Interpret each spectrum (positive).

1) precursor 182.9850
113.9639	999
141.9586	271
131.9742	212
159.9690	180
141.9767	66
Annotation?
Likely inorganic or metal-containing ion. Estimated probability 0.80. Eluted at 12.0 min.

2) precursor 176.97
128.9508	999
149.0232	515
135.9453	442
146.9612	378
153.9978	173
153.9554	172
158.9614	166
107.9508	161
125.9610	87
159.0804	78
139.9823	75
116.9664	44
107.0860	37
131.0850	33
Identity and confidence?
Likely inorganic or metal-containing ion. Estimated probability 0.80. Eluted at 11.9 min.

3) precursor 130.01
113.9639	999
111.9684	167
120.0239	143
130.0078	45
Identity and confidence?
Likely inorganic or metal-containing ion. Estimated probability 0.80. Eluted at 12.0 min.

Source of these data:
Organisms in the study include: Homo sapiens, Felis catus
Instrument: qExactive
Preparation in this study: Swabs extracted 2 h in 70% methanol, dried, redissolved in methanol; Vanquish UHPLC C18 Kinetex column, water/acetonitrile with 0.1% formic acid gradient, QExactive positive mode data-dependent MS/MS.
Extract: 70% methanol swab extract
Method: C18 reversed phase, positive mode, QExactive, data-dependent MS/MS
Dataset: Fermentation Festival Samples GNPS
Accession: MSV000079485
